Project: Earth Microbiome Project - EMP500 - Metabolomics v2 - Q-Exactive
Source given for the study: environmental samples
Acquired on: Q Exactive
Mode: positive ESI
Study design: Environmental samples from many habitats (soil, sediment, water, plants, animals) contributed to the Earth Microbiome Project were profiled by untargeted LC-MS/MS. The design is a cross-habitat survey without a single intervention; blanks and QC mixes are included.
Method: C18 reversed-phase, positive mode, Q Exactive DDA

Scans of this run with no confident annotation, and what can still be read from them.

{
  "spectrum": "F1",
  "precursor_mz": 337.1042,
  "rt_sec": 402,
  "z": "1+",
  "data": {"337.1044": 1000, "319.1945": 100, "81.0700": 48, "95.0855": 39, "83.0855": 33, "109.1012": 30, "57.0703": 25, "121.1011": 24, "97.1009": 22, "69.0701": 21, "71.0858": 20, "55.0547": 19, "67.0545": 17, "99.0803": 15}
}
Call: Ion formula probably C18H18NaO5+.
Fragment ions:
337.1044: precursor
109.1012: C8H13+
99.0803: C6H11O+
97.1009: C7H13+
95.0855: C7H11+
83.0855: C6H11+
81.0700: C6H9+
71.0858: C5H11+
69.0701: C5H9+
67.0545: C5H7+
57.0703: C4H9+
55.0547: C4H7+

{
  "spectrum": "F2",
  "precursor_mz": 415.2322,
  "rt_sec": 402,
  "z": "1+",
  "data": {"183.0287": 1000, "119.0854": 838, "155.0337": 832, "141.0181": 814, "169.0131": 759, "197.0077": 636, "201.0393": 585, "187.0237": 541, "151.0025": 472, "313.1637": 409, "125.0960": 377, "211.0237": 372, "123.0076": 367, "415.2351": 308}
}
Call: Ion C21H35O8+, likely [M+H]+ of C21H34O8; structure open.
Fragment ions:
415.2351: precursor
313.1637: C16H25O6+
211.0237: C9H7O6+
201.0393: C8H9O6+
197.0077: C8H5O6+
187.0237: C7H7O6+
183.0287: C8H7O5+
169.0131: C7H5O5+
155.0337: C7H7O4+
141.0181: C6H5O4+
125.0960: C8H13O+
119.0854: C9H11+

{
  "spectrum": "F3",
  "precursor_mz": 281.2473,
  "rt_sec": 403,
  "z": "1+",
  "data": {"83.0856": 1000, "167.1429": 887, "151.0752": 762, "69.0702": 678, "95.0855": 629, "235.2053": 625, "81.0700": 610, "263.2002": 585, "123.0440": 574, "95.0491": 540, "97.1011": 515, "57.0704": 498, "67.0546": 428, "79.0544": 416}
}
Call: Composition C18H33O2+; not identified further. A better scan would help confirm this.
Fragment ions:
235.2053: C16H27O+ loss of C2H6O
167.1429: C11H19O+
97.1011: C7H13+
95.0855: C7H11+
95.0491: C6H7O+
83.0856: C6H11+
81.0700: C6H9+
79.0544: C6H7+
69.0702: C5H9+
67.0546: C5H7+
57.0704: C4H9+

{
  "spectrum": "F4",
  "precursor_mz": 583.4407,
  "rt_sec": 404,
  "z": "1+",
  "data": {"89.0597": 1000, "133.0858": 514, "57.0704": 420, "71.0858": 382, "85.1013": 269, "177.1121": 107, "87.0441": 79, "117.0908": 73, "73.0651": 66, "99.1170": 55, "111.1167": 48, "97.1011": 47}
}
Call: [M+H]+ of C30H62O10; probably Polidocanol, CCCCCCCCCCCCOCCOCCOCCOCCOCCOCCOCCOCCOCCO or a near isomer. Class: Organooxygen compounds.
Candidates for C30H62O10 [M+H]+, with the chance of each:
Polidocanol, CCCCCCCCCCCCOCCOCCOCCOCCOCCOCCOCCOCCOCCO (0.87)
other (0.13)
Fragment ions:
177.1121: C8H17O4+
133.0858: C6H13O3+
117.0908: C6H13O2+
111.1167: C8H15+
99.1170: C7H15+
97.1011: C7H13+
89.0597: C4H9O2+
87.0441: C4H7O2+
85.1013: C6H13+
73.0651: C4H9O+
71.0858: C5H11+
57.0704: C4H9+

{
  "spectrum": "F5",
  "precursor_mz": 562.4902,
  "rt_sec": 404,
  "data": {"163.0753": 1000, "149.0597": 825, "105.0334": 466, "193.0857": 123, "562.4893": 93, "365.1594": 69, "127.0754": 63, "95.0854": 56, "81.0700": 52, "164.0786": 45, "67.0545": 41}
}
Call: Ion formula probably C36H65O4+. What was isolated is the M+1 isotope of that ion.

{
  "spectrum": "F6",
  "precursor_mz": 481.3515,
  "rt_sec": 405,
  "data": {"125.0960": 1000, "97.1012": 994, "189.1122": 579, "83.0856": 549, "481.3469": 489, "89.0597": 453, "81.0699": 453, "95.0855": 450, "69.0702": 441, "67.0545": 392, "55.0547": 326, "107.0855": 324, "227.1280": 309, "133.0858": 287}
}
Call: Ion formula probably C28H49O6+.
Fragment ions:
481.3469: precursor
227.1280: C12H19O4+
189.1122: C9H17O4+
125.0960: C8H13O+
107.0855: C8H11+
97.1012: C7H13+
95.0855: C7H11+
83.0856: C6H11+
81.0699: C6H9+
69.0702: C5H9+
67.0545: C5H7+
55.0547: C4H7+

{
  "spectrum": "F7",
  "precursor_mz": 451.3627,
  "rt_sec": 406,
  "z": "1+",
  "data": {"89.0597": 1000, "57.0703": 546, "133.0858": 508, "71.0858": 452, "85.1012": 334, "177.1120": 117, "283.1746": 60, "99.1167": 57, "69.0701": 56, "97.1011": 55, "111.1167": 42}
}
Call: Tentatively Hexaethylene glycol monododecyl ether, CCCCCCCCCCCCOCCOCCOCCOCCOCCOCCO or a related isomer (C24H50O7, [M+H]+). Class: Organooxygen compounds.
Candidates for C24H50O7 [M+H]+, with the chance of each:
Hexaethylene glycol monododecyl ether, CCCCCCCCCCCCOCCOCCOCCOCCOCCOCCO (0.56)
other (0.44)
Fragment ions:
283.1746: C12H27O7+
111.1167: C8H15+
99.1167: C7H15+
97.1011: C7H13+
85.1012: C6H13+
71.0858: C5H11+
69.0701: C5H9+
57.0703: C4H9+

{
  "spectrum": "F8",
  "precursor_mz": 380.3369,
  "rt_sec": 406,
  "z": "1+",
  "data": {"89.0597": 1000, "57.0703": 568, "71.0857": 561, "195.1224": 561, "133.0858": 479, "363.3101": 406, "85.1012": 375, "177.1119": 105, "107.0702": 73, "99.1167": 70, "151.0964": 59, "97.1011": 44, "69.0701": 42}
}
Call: [M+NH4]+ of C20H42O5; probably 3,6,9,12-Tetraoxatetracosan-1-ol, CCCCCCCCCCCCOCCOCCOCCOCCO or a near isomer. Class: Organooxygen compounds.
Candidates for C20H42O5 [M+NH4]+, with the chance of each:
3,6,9,12-Tetraoxatetracosan-1-ol, CCCCCCCCCCCCOCCOCCOCCOCCO (0.80)
2-[2-[2-[2-(5-methylundecoxy)ethoxy]ethoxy]ethoxy]ethanol, CCCCCCC(C)CCCCOCCOCCOCCOCCO (0.05)
other (0.15)
Fragment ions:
363.3101: C20H43O5+ loss of NH3
195.1224: C8H19O5+
151.0964: C6H15O4+
107.0702: C4H11O3+
99.1167: C7H15+
97.1011: C7H13+
85.1012: C6H13+
71.0857: C5H11+
69.0701: C5H9+
57.0703: C4H9+

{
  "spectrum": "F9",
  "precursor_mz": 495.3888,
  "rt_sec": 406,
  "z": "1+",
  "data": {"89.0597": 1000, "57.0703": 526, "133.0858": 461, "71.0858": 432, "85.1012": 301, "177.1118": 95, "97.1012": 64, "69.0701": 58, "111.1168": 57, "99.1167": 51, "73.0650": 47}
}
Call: Tentatively Dodecylheptaglycol, CCCCCCCCCCCCOCCOCCOCCOCCOCCOCCOCCO or a related isomer (C26H54O8, [M+H]+). Class: Organooxygen compounds.
Candidates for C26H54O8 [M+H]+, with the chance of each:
Dodecylheptaglycol, CCCCCCCCCCCCOCCOCCOCCOCCOCCOCCOCCO (0.50)
other (0.50)
Fragment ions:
177.1118: C8H17O4+
133.0858: C6H13O3+
111.1168: C8H15+
99.1167: C7H15+
97.1012: C7H13+
89.0597: C4H9O2+
85.1012: C6H13+
73.0650: C4H9O+
71.0858: C5H11+
69.0701: C5H9+
57.0703: C4H9+

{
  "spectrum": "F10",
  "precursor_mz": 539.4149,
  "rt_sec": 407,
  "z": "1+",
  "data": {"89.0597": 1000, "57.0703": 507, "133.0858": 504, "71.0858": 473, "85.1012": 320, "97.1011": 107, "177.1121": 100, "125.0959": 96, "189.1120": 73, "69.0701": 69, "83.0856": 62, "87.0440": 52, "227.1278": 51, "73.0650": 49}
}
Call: Tentatively Octaethylene glycol monododecyl ether, CCCCCCCCCCCCOCCOCCOCCOCCOCCOCCOCCOCCO or a related isomer (C28H58O9, [M+H]+). Class: Organooxygen compounds.
Candidates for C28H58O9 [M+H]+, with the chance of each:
Octaethylene glycol monododecyl ether, CCCCCCCCCCCCOCCOCCOCCOCCOCCOCCOCCOCCO (0.70)
other (0.30)
Fragment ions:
227.1278: C12H19O4+
189.1120: C9H17O4+
177.1121: C8H17O4+
133.0858: C6H13O3+
125.0959: C8H13O+
97.1011: C7H13+
89.0597: C4H9O2+
87.0440: C4H7O2+
85.1012: C6H13+
83.0856: C6H11+
73.0650: C4H9O+
71.0858: C5H11+
69.0701: C5H9+
57.0703: C4H9+

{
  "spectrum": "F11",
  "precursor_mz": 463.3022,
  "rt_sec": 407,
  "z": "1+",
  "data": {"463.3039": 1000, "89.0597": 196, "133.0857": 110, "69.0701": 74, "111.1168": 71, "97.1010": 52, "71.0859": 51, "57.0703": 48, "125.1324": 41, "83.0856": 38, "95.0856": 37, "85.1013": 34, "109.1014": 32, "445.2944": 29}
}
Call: Formula candidates: C25H44NaO6+ (92% of fragment height); C22H43N2O8+ (89% of fragment height). By mass alone: 133.0857 C6H13O3+, 125.1324 C9H17+, 111.1168 C8H15+, 109.1014 C8H13+, 97.1010 C7H13+, 95.0856 C7H11+, 89.0597 C4H9O2+, 85.1013 C6H13+, 83.0856 C6H11+, 71.0859 C5H11+, 69.0701 C5H9+, 57.0703 C4H9+. Possible markers: 133.0857 (polyethylene glycol unit), 89.0597 (polyethylene glycol unit).

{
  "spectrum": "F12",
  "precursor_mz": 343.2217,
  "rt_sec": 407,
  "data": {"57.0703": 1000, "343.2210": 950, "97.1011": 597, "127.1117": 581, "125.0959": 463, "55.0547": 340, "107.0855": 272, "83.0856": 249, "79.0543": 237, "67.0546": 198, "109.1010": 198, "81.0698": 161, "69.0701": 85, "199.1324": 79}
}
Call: By mass alone: 127.1117 C8H15O+, 125.0959 C8H13O+, 109.1010 C8H13+, 107.0855 C8H11+, 97.1011 C7H13+, 83.0856 C6H11+, 81.0698 C6H9+, 79.0543 C6H7+, 69.0701 C5H9+, 67.0546 C5H7+, 57.0703 C4H9+.

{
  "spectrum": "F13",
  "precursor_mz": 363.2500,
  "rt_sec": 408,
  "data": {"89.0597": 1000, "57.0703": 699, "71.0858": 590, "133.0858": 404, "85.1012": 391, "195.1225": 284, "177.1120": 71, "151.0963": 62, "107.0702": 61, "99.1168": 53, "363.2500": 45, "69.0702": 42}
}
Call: Ion C20H36NaO4+, likely [M+Na]+ of C20H36O4; structure open. Another ion of the same compound would help confirm this.
Fragment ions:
363.2500: precursor
151.0963: C6H15O4+
107.0702: C4H11O3+
99.1168: C7H15+
85.1012: C6H13+
71.0858: C5H11+
69.0702: C5H9+
57.0703: C4H9+

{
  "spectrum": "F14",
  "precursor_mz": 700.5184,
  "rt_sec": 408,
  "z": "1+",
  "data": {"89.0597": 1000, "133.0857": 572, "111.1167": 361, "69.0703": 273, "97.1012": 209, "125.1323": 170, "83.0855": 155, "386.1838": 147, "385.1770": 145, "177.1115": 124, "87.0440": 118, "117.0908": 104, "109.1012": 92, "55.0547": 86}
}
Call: By mass alone: 133.0857 C6H13O3+, 125.1323 C9H17+, 117.0908 C6H13O2+, 111.1167 C8H15+, 109.1012 C8H13+, 97.1012 C7H13+, 89.0597 C4H9O2+, 87.0440 C4H7O2+, 83.0855 C6H11+, 69.0703 C5H9+, 55.0547 C4H7+. Possible markers: 133.0857 (polyethylene glycol unit), 89.0597 (polyethylene glycol unit).

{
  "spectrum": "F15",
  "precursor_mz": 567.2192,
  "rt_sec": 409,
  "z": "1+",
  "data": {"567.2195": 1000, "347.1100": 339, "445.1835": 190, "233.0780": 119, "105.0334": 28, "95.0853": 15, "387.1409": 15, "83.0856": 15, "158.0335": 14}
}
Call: Ion C29H36NaO10+, likely [M+Na]+ of C29H36O10; structure open.
Fragment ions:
567.2195: precursor
445.1835: C22H30NaO8+
387.1409: C19H24NaO7+
347.1100: C16H20NaO7+
233.0780: C11H14NaO4+
105.0334: C7H5O+
95.0853: C7H11+
83.0856: C6H11+

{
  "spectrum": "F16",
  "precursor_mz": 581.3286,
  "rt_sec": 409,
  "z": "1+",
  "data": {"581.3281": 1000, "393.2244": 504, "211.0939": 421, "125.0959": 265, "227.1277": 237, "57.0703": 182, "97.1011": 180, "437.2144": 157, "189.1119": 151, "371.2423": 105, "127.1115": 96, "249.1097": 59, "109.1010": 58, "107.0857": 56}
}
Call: Ion formula probably C29H50NaO10+.
Fragment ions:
581.3281: precursor
437.2144: C21H34NaO8+
393.2244: C20H34NaO6+
371.2423: C20H35O6+
249.1097: C12H18NaO4+
227.1277: C12H19O4+
211.0939: C9H16NaO4+
189.1119: C9H17O4+
127.1115: C8H15O+
125.0959: C8H13O+
109.1010: C8H13+
107.0857: C8H11+
97.1011: C7H13+
57.0703: C4H9+

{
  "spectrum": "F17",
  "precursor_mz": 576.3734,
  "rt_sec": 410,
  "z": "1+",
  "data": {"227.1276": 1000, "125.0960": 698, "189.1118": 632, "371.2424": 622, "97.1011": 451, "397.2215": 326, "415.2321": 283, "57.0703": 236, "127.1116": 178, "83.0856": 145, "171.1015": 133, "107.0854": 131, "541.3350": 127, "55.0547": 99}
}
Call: Ion formula probably C29H54NO10+.
Fragment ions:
541.3350: C29H49O9+ loss of H2O + NH3
415.2321: C21H35O8+
371.2424: C20H35O6+
227.1276: C12H19O4+
189.1118: C9H17O4+
171.1015: C9H15O3+
127.1116: C8H15O+
125.0960: C8H13O+
107.0854: C8H11+
97.1011: C7H13+
83.0856: C6H11+
57.0703: C4H9+
55.0547: C4H7+

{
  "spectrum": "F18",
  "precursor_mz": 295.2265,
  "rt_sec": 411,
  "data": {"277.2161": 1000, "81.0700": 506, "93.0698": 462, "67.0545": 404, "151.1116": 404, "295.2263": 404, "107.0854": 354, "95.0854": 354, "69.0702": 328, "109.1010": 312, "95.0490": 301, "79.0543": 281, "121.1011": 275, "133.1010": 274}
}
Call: A weak lead: FA 18:3;O, C18H30O3, [M+H]+.
Fragment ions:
295.2263: precursor
277.2161: C18H29O2+ loss of H2O
151.1116: C10H15O+
133.1010: C10H13+
109.1010: C8H13+
107.0854: C8H11+
95.0854: C7H11+
95.0490: C6H7O+
93.0698: C7H9+
81.0700: C6H9+
79.0543: C6H7+
69.0702: C5H9+
67.0545: C5H7+

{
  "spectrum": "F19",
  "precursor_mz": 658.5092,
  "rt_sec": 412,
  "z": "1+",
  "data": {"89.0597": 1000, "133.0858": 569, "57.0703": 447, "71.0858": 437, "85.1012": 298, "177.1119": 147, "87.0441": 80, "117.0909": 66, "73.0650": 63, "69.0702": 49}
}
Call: Tentatively C13-Alcohol-10-ethoxylate, CCCCCCCCCCCCCOCCOCCOCCOCCOCCOCCOCCOCCOCCOCCO or a related isomer (C33H68O11, [M+NH4]+). Class: Organooxygen compounds.
Candidates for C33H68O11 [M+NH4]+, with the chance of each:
C13-Alcohol-10-ethoxylate, CCCCCCCCCCCCCOCCOCCOCCOCCOCCOCCOCCOCCOCCOCCO (0.38)
CC(C)CCCCCCCCCCOCCOCCOCCOCCOCCOCCOCCOCCOCCOCCO (0.04)
other (0.58)
Fragment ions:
177.1119: C8H17O4+
133.0858: C6H13O3+
117.0909: C6H13O2+
89.0597: C4H9O2+
87.0441: C4H7O2+
85.1012: C6H13+
73.0650: C4H9O+
71.0858: C5H11+
69.0702: C5H9+
57.0703: C4H9+

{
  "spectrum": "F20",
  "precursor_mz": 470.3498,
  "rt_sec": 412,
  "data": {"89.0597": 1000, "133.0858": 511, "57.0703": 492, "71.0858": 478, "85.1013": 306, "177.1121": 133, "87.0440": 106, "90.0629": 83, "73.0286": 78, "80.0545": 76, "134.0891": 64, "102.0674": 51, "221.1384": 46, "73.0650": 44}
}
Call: By mass alone: 133.0858 C6H13O3+, 89.0597 C4H9O2+, 87.0440 C4H7O2+, 85.1013 C6H13+, 73.0286 C3H5O2+, 71.0858 C5H11+, 57.0703 C4H9+. Possible markers: 133.0858 (polyethylene glycol unit), 89.0597 (polyethylene glycol unit).

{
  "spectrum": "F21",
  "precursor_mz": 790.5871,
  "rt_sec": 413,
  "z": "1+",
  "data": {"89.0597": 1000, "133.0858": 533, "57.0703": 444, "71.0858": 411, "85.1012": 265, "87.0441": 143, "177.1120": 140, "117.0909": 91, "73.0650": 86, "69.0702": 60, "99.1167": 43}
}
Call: Ion C39H84NO14+, likely [M+NH4]+ of C39H80O14; structure open. Class: Organooxygen compounds.
Candidates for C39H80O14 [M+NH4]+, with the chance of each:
CCCCCCCCCCCCCOCCOCCOCCOCCOCCOCCOCCOCCOCCOCCOCCOCCOCCO (0.26)
CC(C)CCCCCCCCCCOCCOCCOCCOCCOCCOCCOCCOCCOCCOCCOCCOCCOCCO (0.05)
other (0.69)
Fragment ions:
177.1120: C8H17O4+
133.0858: C6H13O3+
117.0909: C6H13O2+
99.1167: C7H15+
89.0597: C4H9O2+
87.0441: C4H7O2+
85.1012: C6H13+
73.0650: C4H9O+
71.0858: C5H11+
69.0702: C5H9+
57.0703: C4H9+

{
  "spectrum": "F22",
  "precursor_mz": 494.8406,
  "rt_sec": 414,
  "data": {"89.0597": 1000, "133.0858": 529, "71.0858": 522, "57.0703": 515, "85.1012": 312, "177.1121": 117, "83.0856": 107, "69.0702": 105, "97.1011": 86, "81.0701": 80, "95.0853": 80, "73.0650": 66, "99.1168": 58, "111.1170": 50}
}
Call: By mass alone: 133.0858 C6H13O3+, 111.1170 C8H15+, 99.1168 C7H15+, 97.1011 C7H13+, 95.0853 C7H11+, 89.0597 C4H9O2+, 85.1012 C6H13+, 83.0856 C6H11+, 81.0701 C6H9+, 73.0650 C4H9O+, 71.0858 C5H11+, 69.0702 C5H9+, 57.0703 C4H9+. Possible markers: 133.0858 (polyethylene glycol unit), 89.0597 (polyethylene glycol unit).

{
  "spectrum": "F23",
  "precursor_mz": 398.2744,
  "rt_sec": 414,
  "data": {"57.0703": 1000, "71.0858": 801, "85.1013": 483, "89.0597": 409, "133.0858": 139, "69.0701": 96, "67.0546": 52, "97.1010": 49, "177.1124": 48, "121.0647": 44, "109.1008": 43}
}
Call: A weak lead: LPA O-16:0, C19H41O6P, [M+H]+. What was isolated is the M+1 isotope of that ion.

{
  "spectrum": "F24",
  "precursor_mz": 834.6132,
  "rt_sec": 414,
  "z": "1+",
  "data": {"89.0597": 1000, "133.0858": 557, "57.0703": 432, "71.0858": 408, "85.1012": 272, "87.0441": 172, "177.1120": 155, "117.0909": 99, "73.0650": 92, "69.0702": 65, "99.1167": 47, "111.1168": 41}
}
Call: Ion C41H88NO15+, likely [M+NH4]+ of C41H84O15; structure open. Class: Organooxygen compounds.
Candidates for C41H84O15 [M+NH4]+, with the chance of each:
CCCCCCCCCCCCCOCCOCCOCCOCCOCCOCCOCCOCCOCCOCCOCCOCCOCCOCCO (0.28)
CC(C)CCCCCCCCCCOCCOCCOCCOCCOCCOCCOCCOCCOCCOCCOCCOCCOCCOCCO (0.06)
other (0.66)
Fragment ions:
177.1120: C8H17O4+
133.0858: C6H13O3+
117.0909: C6H13O2+
111.1168: C8H15+
99.1167: C7H15+
89.0597: C4H9O2+
87.0441: C4H7O2+
85.1012: C6H13+
73.0650: C4H9O+
71.0858: C5H11+
69.0702: C5H9+
57.0703: C4H9+

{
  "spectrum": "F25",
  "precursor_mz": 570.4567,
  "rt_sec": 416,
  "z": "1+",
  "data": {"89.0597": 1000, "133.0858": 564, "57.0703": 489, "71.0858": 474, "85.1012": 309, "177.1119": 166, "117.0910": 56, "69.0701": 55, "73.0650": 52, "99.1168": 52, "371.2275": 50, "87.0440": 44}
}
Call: Tentatively CCCCCCCCCCCCCOCCOCCOCCOCCOCCOCCOCCOCCO or a related isomer (C29H60O9, [M+NH4]+). Class: Organooxygen compounds.
Candidates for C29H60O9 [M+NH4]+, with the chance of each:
CCCCCCCCCCCCCOCCOCCOCCOCCOCCOCCOCCOCCO (0.41)
CC(C)CCCCCCCCCCOCCOCCOCCOCCOCCOCCOCCOCCO (0.10)
other (0.49)
Fragment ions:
371.2275: C16H35O9+
177.1119: C8H17O4+
133.0858: C6H13O3+
117.0910: C6H13O2+
99.1168: C7H15+
89.0597: C4H9O2+
87.0440: C4H7O2+
85.1012: C6H13+
73.0650: C4H9O+
71.0858: C5H11+
69.0701: C5H9+
57.0703: C4H9+

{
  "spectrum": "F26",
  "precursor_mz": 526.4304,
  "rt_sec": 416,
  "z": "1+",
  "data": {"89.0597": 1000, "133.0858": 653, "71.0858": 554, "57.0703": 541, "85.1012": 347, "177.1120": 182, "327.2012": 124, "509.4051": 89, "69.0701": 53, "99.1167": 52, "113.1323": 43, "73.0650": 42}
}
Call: Tentatively CCCCCCCCCCCCCOCCOCCOCCOCCOCCOCCOCCO or a related isomer (C27H56O8, [M+NH4]+). Class: Organooxygen compounds.
Candidates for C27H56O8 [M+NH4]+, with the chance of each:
CCCCCCCCCCCCCOCCOCCOCCOCCOCCOCCOCCO (0.69)
CC(C)CCCCCCCCCCOCCOCCOCCOCCOCCOCCOCCO (0.04)
other (0.27)
Fragment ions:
509.4051: C27H57O8+ loss of NH3
327.2012: C14H31O8+
113.1323: C8H17+
99.1167: C7H15+
85.1012: C6H13+
73.0650: C4H9O+
71.0858: C5H11+
69.0701: C5H9+
57.0703: C4H9+

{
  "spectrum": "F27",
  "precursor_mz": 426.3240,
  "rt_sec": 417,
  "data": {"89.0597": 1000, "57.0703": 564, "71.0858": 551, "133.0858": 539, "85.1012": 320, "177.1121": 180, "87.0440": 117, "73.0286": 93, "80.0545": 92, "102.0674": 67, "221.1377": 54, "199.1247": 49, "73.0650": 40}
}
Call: By mass alone: 133.0858 C6H13O3+, 89.0597 C4H9O2+, 87.0440 C4H7O2+, 85.1012 C6H13+, 73.0286 C3H5O2+, 71.0858 C5H11+, 57.0703 C4H9+. Possible markers: 133.0858 (polyethylene glycol unit), 89.0597 (polyethylene glycol unit).

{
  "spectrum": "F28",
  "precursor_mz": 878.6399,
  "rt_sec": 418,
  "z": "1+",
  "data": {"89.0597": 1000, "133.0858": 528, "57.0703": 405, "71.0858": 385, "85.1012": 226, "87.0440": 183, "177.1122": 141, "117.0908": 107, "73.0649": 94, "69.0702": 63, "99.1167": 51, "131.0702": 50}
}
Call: Tentatively CCCCCCCCCCCCCOCCOCCOCCOCCOCCOCCOCCOCCOCCOCCOCCOCCOCCOCCOCCO or a related isomer (C43H88O16, [M+NH4]+). Class: Organooxygen compounds.
Candidates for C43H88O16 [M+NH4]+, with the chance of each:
CCCCCCCCCCCCCOCCOCCOCCOCCOCCOCCOCCOCCOCCOCCOCCOCCOCCOCCOCCO (0.28)
CC(C)CCCCCCCCCCOCCOCCOCCOCCOCCOCCOCCOCCOCCOCCOCCOCCOCCOCCOCCO (0.07)
other (0.65)
Fragment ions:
177.1122: C8H17O4+
133.0858: C6H13O3+
131.0702: C6H11O3+
117.0908: C6H13O2+
99.1167: C7H15+
89.0597: C4H9O2+
87.0440: C4H7O2+
85.1012: C6H13+
73.0649: C4H9O+
71.0858: C5H11+
69.0702: C5H9+
57.0703: C4H9+

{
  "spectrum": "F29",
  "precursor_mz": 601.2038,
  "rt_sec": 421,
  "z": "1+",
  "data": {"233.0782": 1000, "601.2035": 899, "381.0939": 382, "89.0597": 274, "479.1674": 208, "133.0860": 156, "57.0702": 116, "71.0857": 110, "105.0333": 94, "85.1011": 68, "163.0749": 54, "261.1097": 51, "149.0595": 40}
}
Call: Ion C32H34NaO10+, likely [M+Na]+ of C32H34O10; structure open. Another ion of the same compound would help confirm this.
Fragment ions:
601.2035: precursor
479.1674: C25H28NaO8+
381.0939: C19H18NaO7+
261.1097: C13H18NaO4+
233.0782: C11H14NaO4+
163.0749: C10H11O2+
149.0595: C9H9O2+
133.0860: C6H13O3+
105.0333: C7H5O+
89.0597: C4H9O2+
85.1011: C6H13+
71.0857: C5H11+
57.0702: C4H9+
